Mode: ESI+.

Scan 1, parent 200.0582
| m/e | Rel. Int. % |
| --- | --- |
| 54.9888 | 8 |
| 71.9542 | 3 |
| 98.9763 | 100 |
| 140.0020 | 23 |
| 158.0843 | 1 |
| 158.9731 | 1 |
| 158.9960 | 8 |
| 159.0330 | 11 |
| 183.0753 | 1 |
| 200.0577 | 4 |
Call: Reads as calcium adduct ion (CaC7H14NO3+). Estimated probability 0.58. Elutes at 545 s.

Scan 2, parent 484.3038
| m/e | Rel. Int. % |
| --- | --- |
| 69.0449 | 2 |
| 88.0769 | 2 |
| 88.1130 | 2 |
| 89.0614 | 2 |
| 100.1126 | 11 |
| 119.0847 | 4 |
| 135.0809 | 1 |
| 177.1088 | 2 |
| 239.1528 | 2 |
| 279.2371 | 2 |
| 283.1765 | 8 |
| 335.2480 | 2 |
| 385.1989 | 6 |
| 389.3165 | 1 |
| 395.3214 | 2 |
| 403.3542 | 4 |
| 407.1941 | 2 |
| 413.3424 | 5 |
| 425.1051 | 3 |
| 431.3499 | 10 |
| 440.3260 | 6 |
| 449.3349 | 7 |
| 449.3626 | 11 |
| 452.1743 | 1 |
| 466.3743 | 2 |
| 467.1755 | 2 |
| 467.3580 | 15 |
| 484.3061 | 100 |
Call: Fragments with one fitting formula: 135.0809 C9H11O+, 119.0847 C9H11+, 100.1126 C6H14N+, 88.1130 C5H14N+, 69.0449 C3H5N2+. Elutes at 44 s.

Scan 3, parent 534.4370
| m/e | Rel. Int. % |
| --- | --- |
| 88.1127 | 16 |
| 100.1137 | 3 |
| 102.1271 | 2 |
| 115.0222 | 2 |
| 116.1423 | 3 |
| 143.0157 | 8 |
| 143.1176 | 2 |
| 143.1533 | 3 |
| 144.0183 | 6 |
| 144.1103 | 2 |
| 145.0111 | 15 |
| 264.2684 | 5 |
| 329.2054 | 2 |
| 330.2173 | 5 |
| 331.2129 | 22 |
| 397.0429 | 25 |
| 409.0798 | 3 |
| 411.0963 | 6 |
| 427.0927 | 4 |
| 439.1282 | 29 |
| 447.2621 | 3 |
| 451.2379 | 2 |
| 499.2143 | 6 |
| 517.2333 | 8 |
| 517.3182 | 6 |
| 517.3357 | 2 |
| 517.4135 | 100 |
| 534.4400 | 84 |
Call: Fragments with one fitting formula: 88.1127 C5H14N+. Elutes at 721 s.

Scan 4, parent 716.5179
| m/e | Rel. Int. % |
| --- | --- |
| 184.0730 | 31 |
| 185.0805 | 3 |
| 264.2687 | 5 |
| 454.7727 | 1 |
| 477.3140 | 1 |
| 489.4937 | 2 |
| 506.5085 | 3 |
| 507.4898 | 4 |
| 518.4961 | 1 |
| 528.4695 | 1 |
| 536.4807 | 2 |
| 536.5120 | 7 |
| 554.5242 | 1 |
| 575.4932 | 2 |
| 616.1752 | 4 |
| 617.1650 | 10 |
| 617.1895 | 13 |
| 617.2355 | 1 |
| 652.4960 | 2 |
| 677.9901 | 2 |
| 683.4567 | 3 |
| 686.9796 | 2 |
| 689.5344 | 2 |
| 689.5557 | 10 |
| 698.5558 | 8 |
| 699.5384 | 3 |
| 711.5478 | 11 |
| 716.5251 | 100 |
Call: Tentative composition C37H76NNaO8P+. This ion alone may not settle the call. Elutes at 329 s.

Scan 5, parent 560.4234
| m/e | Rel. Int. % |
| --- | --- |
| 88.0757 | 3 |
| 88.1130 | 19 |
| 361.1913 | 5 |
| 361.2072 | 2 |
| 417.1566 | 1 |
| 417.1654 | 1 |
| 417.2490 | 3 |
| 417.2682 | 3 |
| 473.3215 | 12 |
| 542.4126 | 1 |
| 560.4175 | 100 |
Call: Fragments with one fitting formula: 88.1130 C5H14N+, 88.0757 C4H10NO+. Elutes at 275 s.

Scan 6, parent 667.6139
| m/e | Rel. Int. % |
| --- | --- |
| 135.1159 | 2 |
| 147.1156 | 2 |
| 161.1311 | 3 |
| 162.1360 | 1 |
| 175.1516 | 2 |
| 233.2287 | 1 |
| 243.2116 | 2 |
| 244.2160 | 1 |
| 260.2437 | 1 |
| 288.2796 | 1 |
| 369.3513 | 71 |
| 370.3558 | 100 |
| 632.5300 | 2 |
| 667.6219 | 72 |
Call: Formula candidates: C44H79N2O2+, score 0.71. Elutes at 778 s.

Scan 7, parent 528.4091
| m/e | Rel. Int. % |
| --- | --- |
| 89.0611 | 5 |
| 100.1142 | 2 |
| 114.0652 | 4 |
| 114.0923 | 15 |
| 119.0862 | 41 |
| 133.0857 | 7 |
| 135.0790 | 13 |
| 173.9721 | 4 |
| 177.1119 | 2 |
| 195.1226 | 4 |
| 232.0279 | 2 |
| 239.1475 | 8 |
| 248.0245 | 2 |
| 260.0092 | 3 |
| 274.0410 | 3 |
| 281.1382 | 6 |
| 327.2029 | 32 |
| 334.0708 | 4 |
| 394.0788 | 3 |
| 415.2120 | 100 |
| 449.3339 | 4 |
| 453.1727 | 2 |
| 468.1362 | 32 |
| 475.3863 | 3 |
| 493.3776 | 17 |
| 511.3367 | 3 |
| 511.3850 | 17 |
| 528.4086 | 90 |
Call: Losses from the precursor: NH3 to 511.3850. Fragments with one fitting formula: 119.0862 C9H11+, 114.0923 C6H12NO+. Elutes at 34 s.

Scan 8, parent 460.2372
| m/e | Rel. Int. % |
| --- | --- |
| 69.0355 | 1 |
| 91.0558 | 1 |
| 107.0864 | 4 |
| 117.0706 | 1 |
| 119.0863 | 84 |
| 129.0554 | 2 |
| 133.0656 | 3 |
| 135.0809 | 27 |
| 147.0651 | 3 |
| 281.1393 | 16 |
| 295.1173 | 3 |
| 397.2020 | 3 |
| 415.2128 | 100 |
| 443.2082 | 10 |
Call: Fragments with one fitting formula: 135.0809 C9H11O+, 119.0863 C9H11+. Elutes at 44 s.

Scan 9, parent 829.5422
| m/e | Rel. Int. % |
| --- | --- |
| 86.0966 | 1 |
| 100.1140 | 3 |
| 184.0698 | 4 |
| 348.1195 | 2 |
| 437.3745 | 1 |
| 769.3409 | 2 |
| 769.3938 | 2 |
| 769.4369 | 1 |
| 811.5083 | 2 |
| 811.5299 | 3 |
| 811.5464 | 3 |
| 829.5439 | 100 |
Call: Losses from the precursor: H2O to 811.5299. Fragments with one fitting formula: 86.0966 C5H12N+. Elutes at 209 s.

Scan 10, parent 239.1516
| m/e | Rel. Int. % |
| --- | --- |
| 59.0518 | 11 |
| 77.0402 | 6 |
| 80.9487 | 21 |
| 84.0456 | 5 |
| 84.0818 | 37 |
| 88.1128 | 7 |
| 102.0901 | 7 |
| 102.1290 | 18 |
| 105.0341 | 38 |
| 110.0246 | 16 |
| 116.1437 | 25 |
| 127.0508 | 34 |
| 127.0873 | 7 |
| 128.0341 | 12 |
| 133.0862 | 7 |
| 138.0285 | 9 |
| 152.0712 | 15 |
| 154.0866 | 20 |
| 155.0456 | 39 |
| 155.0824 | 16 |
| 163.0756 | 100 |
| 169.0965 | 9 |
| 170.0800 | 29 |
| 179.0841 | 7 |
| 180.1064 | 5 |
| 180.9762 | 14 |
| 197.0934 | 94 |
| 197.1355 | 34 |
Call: Fragments with one fitting formula: 154.0866 C8H12NO2+, 152.0712 C8H10NO2+, 127.0873 C6H11N2O+, 116.1437 C7H18N+, 110.0246 C5H4NO2+, 88.1128 C5H14N+. Elutes at 752 s.

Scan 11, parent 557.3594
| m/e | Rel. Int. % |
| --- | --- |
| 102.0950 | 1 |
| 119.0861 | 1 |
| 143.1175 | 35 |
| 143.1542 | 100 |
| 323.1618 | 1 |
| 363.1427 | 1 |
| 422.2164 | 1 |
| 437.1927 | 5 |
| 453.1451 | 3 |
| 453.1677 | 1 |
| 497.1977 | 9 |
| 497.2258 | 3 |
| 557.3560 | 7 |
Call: Fragments with one fitting formula: 143.1542 C8H19N2+. Formula candidates: C32H49N2O6+, score 0.15. Elutes at 37 s.

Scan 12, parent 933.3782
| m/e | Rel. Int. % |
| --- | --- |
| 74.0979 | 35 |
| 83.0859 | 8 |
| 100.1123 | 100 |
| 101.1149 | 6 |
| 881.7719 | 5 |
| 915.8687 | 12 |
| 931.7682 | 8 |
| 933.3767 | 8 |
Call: Fragments with one fitting formula: 100.1123 C6H14N+, 83.0859 C6H11+. Elutes at 631 s.

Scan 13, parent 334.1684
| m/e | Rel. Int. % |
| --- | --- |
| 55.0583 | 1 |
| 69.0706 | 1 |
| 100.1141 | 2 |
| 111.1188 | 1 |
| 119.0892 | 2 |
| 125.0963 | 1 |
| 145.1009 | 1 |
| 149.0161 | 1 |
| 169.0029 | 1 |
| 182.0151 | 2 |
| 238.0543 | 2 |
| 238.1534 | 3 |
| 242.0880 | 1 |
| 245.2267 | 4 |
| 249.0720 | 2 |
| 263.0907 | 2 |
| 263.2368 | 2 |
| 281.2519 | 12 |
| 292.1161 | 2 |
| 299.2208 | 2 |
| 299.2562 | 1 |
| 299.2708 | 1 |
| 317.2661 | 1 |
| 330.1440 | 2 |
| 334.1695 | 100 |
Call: Fragments with one fitting formula: 145.1009 C11H13+, 125.0963 C8H13O+, 69.0706 C5H9+. Elutes at 112 s.

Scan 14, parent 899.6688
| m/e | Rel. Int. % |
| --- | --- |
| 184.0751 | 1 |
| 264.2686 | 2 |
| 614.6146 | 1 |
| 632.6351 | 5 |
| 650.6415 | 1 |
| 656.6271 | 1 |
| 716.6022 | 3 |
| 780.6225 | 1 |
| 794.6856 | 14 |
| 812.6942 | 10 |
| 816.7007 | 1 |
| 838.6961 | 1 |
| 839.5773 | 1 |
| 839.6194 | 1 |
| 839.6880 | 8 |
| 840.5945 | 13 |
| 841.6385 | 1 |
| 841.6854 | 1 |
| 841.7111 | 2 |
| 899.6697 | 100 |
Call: Tentative composition C52H94NNaO7P+. The selected precursor is its M+1 isotope peak. Elutes at 498 s.

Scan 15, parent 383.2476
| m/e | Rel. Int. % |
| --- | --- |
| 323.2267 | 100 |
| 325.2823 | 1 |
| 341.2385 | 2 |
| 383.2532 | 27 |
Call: Tentative composition C18H41O4P2+. Estimated probability 0.54. Elutes at 185 s.
Candidates for C18H40O4P2 [M+H]+, with the chance of each: Tetrofosmin, CCOCCP(CCOCC)CCP(CCOCC)CCOCC 0.35 | other 0.65

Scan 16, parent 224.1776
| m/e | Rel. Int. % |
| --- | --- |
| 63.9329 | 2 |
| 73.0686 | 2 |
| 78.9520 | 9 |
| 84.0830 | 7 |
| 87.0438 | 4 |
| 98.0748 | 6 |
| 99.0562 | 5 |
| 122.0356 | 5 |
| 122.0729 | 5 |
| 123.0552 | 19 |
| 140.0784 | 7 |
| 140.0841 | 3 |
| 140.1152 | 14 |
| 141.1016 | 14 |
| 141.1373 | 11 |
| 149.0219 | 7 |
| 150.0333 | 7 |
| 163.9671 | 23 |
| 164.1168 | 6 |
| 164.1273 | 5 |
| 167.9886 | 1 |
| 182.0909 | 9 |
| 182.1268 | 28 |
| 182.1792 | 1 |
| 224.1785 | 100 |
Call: Fragments with one fitting formula: 99.0562 C4H7N2O+. Elutes at 550 s.

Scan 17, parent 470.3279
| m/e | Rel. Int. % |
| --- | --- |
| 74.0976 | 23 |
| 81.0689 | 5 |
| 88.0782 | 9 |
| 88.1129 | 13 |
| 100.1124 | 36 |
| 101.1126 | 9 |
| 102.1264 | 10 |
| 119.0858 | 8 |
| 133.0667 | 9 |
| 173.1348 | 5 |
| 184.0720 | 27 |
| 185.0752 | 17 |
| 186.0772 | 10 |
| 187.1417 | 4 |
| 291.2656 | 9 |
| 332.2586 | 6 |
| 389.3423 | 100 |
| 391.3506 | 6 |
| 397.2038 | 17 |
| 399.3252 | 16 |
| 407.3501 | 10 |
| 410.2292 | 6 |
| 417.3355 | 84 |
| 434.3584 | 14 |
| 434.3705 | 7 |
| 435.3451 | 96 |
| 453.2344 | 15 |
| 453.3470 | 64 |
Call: Fragments with one fitting formula: 119.0858 C9H11+, 100.1124 C6H14N+, 88.1129 C5H14N+. Elutes at 65 s.

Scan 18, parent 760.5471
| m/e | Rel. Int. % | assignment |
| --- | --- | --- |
| 177.1115 | 1 |  |
| 184.0710 | 2 |  |
| 184.0816 | 1 |  |
| 274.2706 | 1 |  |
| 303.3384 | 1 |  |
| 304.3010 | 100 | C21H38N+ |
| 364.2045 | 3 |  |
| 437.1963 | 1 |  |
| 493.2338 | 2 |  |
| 618.2088 | 3 |  |
| 700.3131 | 1 |  |
Call: Tentative composition C41H79NO9P+. Elutes at 63 s.

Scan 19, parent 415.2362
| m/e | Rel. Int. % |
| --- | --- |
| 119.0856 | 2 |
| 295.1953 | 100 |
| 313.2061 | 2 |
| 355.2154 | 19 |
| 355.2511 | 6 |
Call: Losses from the precursor: C2H4O2 to 355.2154. Formula candidates: C18H41O6P2+, score 0.09. Elutes at 131 s.

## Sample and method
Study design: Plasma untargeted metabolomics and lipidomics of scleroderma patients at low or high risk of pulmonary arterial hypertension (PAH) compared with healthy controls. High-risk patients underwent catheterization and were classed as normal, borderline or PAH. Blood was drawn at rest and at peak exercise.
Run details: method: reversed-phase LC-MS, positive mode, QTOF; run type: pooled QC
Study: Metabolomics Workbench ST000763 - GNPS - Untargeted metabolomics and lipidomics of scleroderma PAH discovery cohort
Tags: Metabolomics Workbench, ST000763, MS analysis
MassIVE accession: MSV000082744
